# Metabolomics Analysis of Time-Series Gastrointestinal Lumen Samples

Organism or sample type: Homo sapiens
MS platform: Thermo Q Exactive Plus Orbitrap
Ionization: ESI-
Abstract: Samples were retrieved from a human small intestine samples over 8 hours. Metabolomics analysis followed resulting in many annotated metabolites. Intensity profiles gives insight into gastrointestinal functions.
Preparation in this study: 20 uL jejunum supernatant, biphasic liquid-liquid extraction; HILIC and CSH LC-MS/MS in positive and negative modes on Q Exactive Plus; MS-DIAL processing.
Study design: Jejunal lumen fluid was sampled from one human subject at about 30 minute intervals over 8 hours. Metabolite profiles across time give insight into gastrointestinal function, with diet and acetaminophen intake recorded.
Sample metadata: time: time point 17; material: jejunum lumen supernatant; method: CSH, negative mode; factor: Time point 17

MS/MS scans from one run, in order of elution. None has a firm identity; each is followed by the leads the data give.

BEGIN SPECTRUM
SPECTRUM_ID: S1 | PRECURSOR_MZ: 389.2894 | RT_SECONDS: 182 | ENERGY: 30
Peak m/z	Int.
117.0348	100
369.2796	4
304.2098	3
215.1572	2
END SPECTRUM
Ion formula probably C21H41O6-. A better scan would help confirm this.
Annotated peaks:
117.0348 = C8H5O-

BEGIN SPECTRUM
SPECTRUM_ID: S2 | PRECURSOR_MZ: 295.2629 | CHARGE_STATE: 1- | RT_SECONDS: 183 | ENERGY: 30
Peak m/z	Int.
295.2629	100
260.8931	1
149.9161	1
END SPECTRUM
Ion formula probably C19H35O2-. A better scan would help confirm this.

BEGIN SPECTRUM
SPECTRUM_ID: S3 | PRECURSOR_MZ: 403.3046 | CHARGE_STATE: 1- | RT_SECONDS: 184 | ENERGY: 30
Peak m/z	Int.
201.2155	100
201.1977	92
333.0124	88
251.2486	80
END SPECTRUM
Ion formula probably C22H43O6-. A better scan would help confirm this. Some main peaks are unassigned, so the spectrum may be mixed.

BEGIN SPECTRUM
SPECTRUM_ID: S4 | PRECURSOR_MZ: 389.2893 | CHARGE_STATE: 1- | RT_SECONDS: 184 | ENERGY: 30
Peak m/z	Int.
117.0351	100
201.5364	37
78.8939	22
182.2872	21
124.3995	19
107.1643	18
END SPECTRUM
Ion formula probably C21H41O6-. A better scan would help confirm this. Some main peaks are unassigned, so the spectrum may be mixed.

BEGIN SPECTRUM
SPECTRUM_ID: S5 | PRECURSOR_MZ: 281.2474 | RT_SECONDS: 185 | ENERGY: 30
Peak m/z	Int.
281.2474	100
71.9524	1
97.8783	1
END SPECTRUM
Ion formula probably C18H33O2-. A better scan would help confirm this.

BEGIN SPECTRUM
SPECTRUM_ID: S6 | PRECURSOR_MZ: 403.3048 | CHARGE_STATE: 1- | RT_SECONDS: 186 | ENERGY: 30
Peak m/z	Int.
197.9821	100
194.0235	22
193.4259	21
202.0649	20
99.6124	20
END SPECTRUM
Ion formula probably C22H43O6-. A better scan would help confirm this. Some main peaks are unassigned, so the spectrum may be mixed.

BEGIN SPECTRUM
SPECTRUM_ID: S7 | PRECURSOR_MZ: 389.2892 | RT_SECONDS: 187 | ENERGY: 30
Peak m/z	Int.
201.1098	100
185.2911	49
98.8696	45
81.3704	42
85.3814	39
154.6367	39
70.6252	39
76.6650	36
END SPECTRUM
Ion formula probably C21H41O6-. A better scan would help confirm this. Some main peaks are unassigned, so the spectrum may be mixed.

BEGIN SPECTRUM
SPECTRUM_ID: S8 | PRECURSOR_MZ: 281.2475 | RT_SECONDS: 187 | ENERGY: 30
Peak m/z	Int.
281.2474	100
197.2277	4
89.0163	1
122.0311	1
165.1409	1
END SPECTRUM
Ion formula probably C18H33O2-.

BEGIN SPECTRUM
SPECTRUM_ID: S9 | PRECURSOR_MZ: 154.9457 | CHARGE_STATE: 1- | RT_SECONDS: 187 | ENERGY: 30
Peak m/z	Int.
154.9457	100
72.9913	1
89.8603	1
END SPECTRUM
Reads as inorganic or metal-containing ion. A better scan would help confirm this.

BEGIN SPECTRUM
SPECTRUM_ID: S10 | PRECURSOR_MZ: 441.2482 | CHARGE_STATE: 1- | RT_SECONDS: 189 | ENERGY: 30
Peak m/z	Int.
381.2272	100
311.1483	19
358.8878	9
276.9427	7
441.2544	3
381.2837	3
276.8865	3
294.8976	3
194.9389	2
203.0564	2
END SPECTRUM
Mass differences fit C2H4O2 to 381.2272. Formula candidates: C23H37O8- (42% of fragment height). If right, neutral C23H38O8, [M-H]-. Under C23H37O8-: assigned ions: 381.2272 C21H33O6-, 311.1483 C16H23O6-. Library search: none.

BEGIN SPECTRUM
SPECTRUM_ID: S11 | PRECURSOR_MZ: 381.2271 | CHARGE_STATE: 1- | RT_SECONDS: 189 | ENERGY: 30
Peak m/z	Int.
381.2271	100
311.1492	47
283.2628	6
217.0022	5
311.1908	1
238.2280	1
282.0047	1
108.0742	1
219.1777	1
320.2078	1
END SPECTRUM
Ion formula probably C21H33O6-. Another ion of the same compound would help confirm this.
Annotated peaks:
311.1492 = C16H23O6- loss of C5H10
381.2271 = C21H33O6- precursor

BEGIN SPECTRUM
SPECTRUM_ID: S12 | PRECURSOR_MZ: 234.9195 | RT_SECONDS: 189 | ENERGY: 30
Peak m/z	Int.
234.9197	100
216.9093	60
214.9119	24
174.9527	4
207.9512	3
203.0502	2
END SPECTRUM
Mass differences fit H2O to 216.9093, HF to 214.9119. Formula: undetermined. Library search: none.

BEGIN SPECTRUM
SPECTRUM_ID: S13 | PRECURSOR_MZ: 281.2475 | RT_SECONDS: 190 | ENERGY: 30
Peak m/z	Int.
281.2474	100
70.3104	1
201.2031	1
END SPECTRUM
Ion formula probably C18H33O2-. A better scan would help confirm this.

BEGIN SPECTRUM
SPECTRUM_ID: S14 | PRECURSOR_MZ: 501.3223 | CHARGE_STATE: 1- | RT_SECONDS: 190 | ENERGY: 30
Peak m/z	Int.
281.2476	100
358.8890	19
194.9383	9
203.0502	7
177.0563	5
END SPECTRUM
Ion formula probably C30H45O6-. A better scan would help confirm this.
Annotated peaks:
281.2476 = C18H33O2-

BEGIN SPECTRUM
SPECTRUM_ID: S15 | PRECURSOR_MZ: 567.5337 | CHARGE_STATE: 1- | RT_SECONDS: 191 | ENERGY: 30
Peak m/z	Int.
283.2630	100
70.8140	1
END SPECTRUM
The ion is C36H71O4-. A better scan would help confirm this.
Annotated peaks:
283.2630 = C18H35O2-

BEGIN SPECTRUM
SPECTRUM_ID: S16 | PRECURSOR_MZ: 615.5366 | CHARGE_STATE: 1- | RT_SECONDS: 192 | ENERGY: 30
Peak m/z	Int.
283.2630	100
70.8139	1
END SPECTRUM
Ion formula probably C40H71O4-. A better scan would help confirm this.
Annotated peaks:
283.2630 = C18H35O2-

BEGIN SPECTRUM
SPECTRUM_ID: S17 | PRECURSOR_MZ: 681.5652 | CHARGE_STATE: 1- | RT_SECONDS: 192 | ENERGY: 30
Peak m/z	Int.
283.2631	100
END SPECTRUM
Ion formula probably C41H77O7-.
Annotated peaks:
283.2631 = C18H35O2-

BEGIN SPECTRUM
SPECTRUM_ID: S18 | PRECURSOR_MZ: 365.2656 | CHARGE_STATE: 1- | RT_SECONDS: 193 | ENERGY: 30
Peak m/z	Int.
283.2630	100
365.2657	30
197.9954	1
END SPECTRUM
Ion formula probably C20H38NaO4-. Another ion of the same compound would help confirm this.
Annotated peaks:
283.2630 = C18H35O2- loss of C2H3NaO2
365.2657 = C20H38NaO4- precursor

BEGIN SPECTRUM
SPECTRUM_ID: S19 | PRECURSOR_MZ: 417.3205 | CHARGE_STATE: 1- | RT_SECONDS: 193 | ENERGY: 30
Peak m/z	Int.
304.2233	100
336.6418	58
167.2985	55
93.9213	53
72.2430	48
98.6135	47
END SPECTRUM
The ion is C23H45O6-. A better scan would help confirm this. Some main peaks are unassigned, so the spectrum may be mixed.

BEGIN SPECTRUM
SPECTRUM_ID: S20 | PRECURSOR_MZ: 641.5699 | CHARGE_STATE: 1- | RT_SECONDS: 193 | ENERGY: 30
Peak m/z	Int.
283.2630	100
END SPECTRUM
Ion formula probably C39H77O6-.
Annotated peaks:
283.2630 = C18H35O2-

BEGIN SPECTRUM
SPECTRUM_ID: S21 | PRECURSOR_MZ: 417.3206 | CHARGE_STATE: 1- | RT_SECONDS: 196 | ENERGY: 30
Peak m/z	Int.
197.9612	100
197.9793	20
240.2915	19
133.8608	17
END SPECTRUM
The ion is C23H45O6-. A better scan would help confirm this. Some main peaks are unassigned, so the spectrum may be mixed.

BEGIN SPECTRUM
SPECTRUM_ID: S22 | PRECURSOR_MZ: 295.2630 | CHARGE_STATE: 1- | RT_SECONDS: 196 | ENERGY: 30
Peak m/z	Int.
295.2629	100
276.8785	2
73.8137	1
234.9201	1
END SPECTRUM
Ion formula probably C19H35O2-. May be an in-source fragment.

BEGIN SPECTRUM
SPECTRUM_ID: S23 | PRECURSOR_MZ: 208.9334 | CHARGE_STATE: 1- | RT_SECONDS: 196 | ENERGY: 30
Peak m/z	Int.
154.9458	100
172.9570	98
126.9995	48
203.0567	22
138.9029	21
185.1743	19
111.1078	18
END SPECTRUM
Ion formula probably C7H4Cl3O-. A better scan would help confirm this.

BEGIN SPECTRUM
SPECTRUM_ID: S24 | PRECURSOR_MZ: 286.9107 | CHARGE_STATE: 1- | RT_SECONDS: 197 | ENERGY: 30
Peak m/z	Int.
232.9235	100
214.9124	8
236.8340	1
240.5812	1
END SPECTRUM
Reads as inorganic or metal-containing ion. A better scan would help confirm this.

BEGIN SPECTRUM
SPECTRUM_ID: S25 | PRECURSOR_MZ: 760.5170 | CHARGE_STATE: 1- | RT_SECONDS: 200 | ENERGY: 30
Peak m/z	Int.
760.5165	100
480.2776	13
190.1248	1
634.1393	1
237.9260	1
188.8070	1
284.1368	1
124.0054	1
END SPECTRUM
Ion formula probably C44H76NO5P2-. A better scan would help confirm this.
Annotated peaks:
480.2776 = C26H44NO3P2-
760.5165 = C44H76NO5P2- precursor

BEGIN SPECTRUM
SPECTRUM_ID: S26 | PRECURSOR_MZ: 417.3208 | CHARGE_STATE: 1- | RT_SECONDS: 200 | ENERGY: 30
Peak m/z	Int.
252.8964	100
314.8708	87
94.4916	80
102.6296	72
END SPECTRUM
The ion is C23H45O6-. A better scan would help confirm this. Some main peaks are unassigned, so the spectrum may be mixed.

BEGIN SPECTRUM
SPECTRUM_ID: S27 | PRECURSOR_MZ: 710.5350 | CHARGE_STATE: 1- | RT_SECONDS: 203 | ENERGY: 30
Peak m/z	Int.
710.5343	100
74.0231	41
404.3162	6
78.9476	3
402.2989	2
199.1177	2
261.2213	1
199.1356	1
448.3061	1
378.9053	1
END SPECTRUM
Ion formula probably C44H72NO6-.

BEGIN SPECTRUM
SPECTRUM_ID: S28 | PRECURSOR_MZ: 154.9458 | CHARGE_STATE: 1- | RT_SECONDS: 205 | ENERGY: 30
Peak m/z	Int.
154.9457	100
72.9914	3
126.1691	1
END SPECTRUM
Reads as inorganic or metal-containing ion. A better scan would help confirm this.

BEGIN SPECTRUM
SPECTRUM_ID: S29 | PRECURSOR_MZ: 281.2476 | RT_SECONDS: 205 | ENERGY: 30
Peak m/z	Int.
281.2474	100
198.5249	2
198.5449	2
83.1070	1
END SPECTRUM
Ion formula probably C18H33O2-. A better scan would help confirm this.

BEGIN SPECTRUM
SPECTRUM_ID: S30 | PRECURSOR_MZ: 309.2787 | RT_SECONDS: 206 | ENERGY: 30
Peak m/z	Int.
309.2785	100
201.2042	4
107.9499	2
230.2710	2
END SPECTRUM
Ion formula probably C20H37O2-.
